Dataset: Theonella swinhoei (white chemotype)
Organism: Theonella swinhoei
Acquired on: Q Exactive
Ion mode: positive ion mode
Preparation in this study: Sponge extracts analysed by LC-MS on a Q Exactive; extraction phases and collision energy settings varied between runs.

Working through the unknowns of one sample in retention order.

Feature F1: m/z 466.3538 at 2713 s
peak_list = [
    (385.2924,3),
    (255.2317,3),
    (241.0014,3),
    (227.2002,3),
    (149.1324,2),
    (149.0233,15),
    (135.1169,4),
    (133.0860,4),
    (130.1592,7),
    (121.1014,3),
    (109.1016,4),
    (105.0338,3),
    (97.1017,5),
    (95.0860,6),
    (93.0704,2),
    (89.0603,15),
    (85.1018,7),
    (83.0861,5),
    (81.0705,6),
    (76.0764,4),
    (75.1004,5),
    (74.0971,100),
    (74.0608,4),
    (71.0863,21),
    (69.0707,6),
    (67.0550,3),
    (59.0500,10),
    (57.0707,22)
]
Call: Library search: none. No formula scored well. Fragments with one fitting formula: 74.0971 C4H12N+, 71.0863 C5H11+, 57.0707 C4H9+.

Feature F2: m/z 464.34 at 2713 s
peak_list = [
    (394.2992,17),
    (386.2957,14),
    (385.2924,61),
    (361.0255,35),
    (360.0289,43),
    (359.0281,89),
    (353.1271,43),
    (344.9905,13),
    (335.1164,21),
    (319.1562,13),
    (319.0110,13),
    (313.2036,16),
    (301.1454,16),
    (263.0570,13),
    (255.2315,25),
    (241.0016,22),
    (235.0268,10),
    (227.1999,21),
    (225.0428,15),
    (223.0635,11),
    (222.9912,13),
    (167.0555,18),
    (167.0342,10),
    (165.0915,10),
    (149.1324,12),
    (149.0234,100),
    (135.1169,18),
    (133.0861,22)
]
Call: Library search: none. No formula scored well. Fragments with one fitting formula: 135.1169 C10H15+, 133.0861 C6H13O3+.

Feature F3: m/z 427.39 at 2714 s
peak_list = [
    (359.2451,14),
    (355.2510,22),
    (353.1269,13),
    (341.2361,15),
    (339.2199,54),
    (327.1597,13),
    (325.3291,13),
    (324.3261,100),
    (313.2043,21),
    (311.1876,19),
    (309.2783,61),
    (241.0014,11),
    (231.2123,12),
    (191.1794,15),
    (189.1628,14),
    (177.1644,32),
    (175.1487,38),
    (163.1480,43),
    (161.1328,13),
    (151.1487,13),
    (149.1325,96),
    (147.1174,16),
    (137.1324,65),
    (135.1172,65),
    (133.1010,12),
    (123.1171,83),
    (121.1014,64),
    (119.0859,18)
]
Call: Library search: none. No formula scored well. Fragments with one fitting formula: 149.1325 C11H17+, 135.1172 C10H15+, 123.1171 C9H15+.

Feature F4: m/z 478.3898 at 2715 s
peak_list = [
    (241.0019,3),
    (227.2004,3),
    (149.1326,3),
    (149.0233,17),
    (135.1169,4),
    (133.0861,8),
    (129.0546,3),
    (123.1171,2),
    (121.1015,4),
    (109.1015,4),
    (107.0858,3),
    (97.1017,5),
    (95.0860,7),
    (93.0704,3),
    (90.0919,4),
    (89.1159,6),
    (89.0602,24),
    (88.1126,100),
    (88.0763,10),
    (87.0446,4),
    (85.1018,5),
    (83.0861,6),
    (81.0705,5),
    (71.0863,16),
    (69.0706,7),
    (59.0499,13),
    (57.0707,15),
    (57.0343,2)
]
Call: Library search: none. No formula scored well. Fragments with one fitting formula: 89.0602 C4H9O2+, 88.1126 C5H14N+, 71.0863 C5H11+.

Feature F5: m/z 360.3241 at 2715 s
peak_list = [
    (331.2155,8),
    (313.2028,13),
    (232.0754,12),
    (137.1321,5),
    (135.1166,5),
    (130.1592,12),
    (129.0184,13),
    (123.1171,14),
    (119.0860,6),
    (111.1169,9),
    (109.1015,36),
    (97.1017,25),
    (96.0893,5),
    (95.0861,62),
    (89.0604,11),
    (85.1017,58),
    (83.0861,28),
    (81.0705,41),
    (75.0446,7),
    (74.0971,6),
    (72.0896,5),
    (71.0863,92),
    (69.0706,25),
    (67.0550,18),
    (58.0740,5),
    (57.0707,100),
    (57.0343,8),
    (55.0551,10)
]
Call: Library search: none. No formula scored well. Fragments with one fitting formula: 95.0861 C7H11+, 71.0863 C5H11+, 57.0707 C4H9+.

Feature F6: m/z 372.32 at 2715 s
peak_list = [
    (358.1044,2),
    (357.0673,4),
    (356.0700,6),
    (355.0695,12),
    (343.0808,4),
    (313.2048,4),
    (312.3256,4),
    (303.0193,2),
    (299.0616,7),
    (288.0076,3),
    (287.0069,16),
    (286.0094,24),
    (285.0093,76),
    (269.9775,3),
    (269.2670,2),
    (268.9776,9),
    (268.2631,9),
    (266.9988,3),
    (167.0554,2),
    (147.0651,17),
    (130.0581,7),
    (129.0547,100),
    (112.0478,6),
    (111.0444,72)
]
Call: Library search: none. No formula scored well. Fragments with one fitting formula: 129.0547 C6H9O3+, 111.0444 C6H7O2+.

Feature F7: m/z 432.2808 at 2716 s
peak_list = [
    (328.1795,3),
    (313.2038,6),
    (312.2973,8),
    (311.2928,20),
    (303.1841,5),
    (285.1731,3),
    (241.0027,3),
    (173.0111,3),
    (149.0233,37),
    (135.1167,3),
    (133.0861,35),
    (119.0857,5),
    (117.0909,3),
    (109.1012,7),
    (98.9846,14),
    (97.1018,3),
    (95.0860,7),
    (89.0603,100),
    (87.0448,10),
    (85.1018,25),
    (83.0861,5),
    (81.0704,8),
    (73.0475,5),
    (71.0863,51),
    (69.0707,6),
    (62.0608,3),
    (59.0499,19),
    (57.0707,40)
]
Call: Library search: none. No formula scored well. Fragments with one fitting formula: 89.0603 C4H9O2+, 71.0863 C5H11+, 57.0707 C4H9+.

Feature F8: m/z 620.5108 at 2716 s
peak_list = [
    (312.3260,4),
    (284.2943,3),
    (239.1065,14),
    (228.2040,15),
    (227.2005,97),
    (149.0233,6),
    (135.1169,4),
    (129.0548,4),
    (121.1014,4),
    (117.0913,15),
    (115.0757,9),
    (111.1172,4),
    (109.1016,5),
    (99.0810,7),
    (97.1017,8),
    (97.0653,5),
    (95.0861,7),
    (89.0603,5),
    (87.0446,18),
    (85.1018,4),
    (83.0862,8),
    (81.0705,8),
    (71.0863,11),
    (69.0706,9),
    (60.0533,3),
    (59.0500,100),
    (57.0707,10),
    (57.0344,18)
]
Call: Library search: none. No formula scored well. Fragments with one fitting formula: 117.0913 C6H13O2+, 87.0446 C4H7O2+, 59.0500 C3H7O+.

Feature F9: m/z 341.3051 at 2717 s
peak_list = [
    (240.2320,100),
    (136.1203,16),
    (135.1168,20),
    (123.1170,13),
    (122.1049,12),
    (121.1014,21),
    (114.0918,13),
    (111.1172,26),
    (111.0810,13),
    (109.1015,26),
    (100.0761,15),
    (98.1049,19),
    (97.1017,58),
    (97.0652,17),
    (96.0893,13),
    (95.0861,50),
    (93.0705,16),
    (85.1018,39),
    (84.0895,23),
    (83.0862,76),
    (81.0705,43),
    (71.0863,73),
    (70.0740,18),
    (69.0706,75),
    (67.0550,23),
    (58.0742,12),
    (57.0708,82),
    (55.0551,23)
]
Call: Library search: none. No formula scored well. Fragments with one fitting formula: 83.0862 C6H11+, 71.0863 C5H11+, 69.0706 C5H9+.

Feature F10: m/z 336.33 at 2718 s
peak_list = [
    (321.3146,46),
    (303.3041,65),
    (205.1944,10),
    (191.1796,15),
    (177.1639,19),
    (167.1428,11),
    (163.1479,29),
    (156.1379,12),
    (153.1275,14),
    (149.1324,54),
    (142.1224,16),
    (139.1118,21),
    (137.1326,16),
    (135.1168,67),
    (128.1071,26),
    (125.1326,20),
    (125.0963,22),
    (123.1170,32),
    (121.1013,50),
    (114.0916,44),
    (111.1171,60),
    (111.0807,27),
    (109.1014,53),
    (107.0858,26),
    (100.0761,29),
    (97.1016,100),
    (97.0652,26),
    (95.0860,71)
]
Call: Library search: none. No formula scored well. Fragments with one fitting formula: 135.1168 C10H15+, 97.1016 C7H13+, 95.0860 C7H11+.

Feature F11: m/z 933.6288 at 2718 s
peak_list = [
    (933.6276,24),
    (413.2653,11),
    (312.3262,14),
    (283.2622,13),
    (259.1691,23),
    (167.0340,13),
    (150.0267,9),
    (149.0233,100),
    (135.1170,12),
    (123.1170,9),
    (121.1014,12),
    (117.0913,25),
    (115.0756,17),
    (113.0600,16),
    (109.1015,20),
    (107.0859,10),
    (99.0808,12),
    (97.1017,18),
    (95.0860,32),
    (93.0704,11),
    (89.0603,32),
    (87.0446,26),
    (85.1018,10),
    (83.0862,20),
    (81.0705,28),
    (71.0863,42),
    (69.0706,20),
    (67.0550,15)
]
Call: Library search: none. No formula scored well. Fragments with one fitting formula: 95.0860 C7H11+, 89.0603 C4H9O2+, 71.0863 C5H11+.

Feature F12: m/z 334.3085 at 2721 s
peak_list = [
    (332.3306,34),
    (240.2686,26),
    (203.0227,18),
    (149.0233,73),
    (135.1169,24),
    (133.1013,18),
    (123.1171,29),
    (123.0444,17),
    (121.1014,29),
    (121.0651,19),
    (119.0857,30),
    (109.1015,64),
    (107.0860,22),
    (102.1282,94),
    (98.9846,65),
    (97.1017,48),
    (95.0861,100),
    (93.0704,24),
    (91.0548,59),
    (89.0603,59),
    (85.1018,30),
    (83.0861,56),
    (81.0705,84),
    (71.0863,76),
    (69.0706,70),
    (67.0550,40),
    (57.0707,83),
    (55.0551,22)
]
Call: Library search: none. No formula scored well. Fragments with one fitting formula: 102.1282 C6H16N+, 95.0861 C7H11+, 81.0705 C6H9+.

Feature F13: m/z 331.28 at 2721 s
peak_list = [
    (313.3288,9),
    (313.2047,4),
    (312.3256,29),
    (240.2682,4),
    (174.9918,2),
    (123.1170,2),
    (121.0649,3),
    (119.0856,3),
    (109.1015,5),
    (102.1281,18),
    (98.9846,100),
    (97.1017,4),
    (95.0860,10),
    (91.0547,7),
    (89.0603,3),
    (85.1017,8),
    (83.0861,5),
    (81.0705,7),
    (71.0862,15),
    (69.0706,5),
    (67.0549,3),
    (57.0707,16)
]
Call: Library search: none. No formula scored well. Fragments with one fitting formula: 102.1281 C6H16N+, 71.0862 C5H11+, 57.0707 C4H9+.

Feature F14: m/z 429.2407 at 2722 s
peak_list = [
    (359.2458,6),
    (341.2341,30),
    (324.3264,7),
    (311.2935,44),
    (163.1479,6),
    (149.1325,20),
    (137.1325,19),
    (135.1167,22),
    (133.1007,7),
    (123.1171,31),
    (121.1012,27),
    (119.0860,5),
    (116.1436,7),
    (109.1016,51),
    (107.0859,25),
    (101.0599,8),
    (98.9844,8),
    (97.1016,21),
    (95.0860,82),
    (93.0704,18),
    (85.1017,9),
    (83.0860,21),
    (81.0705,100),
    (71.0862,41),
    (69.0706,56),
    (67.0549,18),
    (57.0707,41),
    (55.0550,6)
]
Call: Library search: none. No formula scored well. Fragments with one fitting formula: 95.0860 C7H11+, 81.0705 C6H9+, 69.0706 C5H9+.

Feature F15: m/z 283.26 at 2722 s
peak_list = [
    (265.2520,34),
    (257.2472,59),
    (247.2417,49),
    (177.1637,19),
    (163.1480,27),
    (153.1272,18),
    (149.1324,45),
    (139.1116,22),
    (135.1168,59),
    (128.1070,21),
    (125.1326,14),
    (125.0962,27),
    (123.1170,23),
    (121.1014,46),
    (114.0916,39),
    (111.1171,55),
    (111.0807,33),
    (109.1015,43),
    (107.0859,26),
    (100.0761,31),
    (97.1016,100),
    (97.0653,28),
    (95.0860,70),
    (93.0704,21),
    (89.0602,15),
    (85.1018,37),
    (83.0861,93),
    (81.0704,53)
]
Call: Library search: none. No formula scored well. Fragments with one fitting formula: 83.0861 C6H11+, 81.0704 C6H9+.
